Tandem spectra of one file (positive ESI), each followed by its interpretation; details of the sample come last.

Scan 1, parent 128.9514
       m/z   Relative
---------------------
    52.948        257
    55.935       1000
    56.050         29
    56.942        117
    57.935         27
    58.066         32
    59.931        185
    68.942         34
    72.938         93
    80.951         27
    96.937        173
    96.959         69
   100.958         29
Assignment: Reads as inorganic or metal-containing ion.

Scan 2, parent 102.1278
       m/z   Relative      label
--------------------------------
    41.039         62 C3H5+ loss of C3H11N
    44.050        134 C2H6N+ loss of C4H10
    46.066        611 C2H8N+ loss of C4H8
    57.070        180 C4H9+ loss of C2H7N
    58.065       1000 C3H8N+ loss of C3H8
    71.952         27
    72.081        283 C4H10N+ loss of C2H6
    73.938         79
    74.097        758 C4H12N+ loss of C2H4
    83.928         27
   102.127        571 C6H16N+ precursor
Assignment: Likely Triethylamine, CCN(CC)CC (C6H15N, [M+H]+). Class: Organonitrogen compounds.
Candidates for C6H15N [M+H]+, with the chance of each: Triethylamine, CCN(CC)CC (0.80); none of these (0.20)

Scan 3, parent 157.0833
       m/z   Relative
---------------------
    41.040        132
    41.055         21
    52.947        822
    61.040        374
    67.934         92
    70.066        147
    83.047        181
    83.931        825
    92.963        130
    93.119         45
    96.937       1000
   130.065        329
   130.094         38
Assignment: Reads as inorganic or metal-containing ion.

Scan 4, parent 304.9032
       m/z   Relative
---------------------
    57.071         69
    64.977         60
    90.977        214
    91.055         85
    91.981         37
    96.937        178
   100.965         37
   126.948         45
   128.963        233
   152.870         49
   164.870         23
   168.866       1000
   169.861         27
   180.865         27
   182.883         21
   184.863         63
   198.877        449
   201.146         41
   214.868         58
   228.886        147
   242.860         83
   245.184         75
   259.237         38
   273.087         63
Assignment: Reads as inorganic or metal-containing ion.

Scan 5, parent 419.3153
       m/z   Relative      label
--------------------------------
    43.054        250    C3H7+
    57.070        485    C4H9+
    71.085       1000   C5H11+
    72.087        131
    85.100        325
    90.974        125
   127.146         39
   149.022        964  C8H5O3+
   150.022         70
   204.961         32
   207.098         70
   221.249         24
   232.293         33
   265.068         41
   285.057         61
   310.865         23
   324.818         81
   339.279         72
   352.213         23
   419.313         61 C26H43O4+ precursor
Assignment: Best ion formula, uncertain: C26H43O4+. This spectrum alone may not be enough to confirm it.

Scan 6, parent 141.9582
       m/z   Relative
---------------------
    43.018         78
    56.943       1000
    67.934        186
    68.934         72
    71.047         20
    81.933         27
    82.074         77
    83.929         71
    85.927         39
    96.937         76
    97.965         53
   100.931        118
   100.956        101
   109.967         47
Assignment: Reads as inorganic or metal-containing ion.

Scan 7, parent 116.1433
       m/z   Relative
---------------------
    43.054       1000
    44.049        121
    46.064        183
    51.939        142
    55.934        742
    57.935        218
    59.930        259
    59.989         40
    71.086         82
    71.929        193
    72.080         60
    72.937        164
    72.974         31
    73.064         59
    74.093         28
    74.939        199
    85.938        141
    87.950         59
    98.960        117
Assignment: Likely formula C7H17N ([M+H]+, ion C7H18N+). Some main peaks are unassigned, so the spectrum may be mixed.

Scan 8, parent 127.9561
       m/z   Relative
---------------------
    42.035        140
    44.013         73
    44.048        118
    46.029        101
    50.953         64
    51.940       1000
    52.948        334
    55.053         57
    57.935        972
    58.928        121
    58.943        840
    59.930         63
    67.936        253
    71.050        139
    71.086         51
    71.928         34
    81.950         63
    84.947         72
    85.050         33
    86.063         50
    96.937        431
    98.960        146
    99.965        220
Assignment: Reads as inorganic or metal-containing ion.

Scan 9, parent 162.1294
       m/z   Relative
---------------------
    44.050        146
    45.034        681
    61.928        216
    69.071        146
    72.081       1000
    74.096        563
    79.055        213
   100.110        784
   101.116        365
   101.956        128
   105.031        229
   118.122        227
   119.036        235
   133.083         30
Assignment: Small ions: 74.096 C4H12N+, 72.081 C4H10N+, 44.050 C2H6N+. No formula scored well. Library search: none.

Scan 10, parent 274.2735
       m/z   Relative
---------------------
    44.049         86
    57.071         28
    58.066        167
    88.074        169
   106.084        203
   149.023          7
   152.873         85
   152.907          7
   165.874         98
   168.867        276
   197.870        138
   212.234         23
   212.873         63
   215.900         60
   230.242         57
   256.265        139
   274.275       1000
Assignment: Likely formula C16H35NO2 ([M+H]+, ion C16H36NO2+).

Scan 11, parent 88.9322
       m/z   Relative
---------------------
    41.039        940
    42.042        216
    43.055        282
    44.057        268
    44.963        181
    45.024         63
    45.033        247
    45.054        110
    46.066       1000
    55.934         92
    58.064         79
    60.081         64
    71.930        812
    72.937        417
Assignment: Likely iron adduct ion: FeHO2+.

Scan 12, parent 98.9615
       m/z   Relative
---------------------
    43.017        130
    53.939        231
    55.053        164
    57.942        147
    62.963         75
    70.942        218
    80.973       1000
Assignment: Reads as inorganic or metal-containing ion.

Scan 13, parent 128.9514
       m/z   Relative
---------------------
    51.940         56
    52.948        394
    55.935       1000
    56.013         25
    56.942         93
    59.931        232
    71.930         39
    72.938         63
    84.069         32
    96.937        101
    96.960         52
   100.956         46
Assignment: Reads as inorganic or metal-containing ion.

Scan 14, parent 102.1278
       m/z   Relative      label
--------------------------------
    41.040         58
    43.056         34
    44.051         75
    46.065        390 C2H8N+ loss of C4H8
    57.070         33
    58.065       1000 C3H8N+ loss of C3H8
    72.045         20
    72.081        110 C4H10N+ loss of C2H6
    73.937         50
    74.097        425 C4H12N+ loss of C2H4
   102.127        468 C6H16N+ precursor
Assignment: Likely Triethylamine, CCN(CC)CC (C6H15N, [M+H]+). Class: Organonitrogen compounds.
Candidates for C6H15N [M+H]+, with the chance of each: Triethylamine, CCN(CC)CC (0.80); none of these (0.20)

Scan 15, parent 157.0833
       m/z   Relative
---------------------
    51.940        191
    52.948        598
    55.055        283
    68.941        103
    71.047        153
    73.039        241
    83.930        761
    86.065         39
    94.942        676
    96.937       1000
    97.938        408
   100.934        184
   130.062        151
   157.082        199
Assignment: Reads as inorganic or metal-containing ion.

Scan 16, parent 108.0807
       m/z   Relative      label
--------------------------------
    41.039        204 C3H5+ loss of C4H5N
    42.033         23 C2H4N+ loss of C5H6
    53.040         37
    65.038         40 C5H5+ loss of C2H5N
    67.055        150 C5H7+ loss of C2H3N
    77.038         22 C6H5+ loss of CH5N
    79.053         21 C6H7+ loss of CH3N
    80.052         36
    80.070          6
    81.069         20
    91.052          5
    92.049        163 C6H6N+ loss of CH4
    92.084          7
    93.058         14
   108.080       1000 C7H10N+ precursor
Assignment: Best ion formula, uncertain: C7H10N+. This spectrum alone may not be enough to confirm it.

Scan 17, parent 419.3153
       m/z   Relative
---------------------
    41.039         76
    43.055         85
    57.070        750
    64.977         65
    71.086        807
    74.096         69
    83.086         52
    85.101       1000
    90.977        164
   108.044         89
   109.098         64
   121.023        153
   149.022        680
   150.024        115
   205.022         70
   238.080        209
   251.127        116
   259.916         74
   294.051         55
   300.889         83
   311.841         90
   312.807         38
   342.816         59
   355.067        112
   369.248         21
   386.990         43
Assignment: Ranked ion formulas (unconfirmed): C26H43O4+ 0.75. The first would be C26H42O4 as [M+H]+. If C26H43O4+: assigned ions: 251.127 C14H19O4+, 149.022 C8H5O3+, 85.101 C6H13+, 83.086 C6H11+, 71.086 C5H11+, 57.070 C4H9+, 43.055 C3H7+, 41.039 C3H5+. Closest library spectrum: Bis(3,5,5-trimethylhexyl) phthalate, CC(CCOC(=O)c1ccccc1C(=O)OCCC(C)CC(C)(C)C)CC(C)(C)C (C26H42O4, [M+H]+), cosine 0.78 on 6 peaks; too weak to name it.

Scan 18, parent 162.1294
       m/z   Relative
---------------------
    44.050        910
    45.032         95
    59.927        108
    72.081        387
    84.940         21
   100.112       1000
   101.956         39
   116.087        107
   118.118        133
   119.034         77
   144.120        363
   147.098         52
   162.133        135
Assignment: Neutral losses: C2H6O to 116.087. Small ions: 72.081 C4H10N+, 44.050 C2H6N+. No formula scored well. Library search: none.

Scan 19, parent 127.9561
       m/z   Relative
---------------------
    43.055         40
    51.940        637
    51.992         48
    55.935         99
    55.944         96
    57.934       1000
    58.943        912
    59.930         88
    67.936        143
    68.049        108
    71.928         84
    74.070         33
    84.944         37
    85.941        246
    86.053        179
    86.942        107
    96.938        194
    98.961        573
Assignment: Reads as inorganic or metal-containing ion.

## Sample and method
Species: Homo sapiens
Instrument: 6545 Q-TOF LC/MS
Study: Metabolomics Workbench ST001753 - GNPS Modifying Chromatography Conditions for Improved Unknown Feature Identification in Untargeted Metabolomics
Tags: GNPS
Accession: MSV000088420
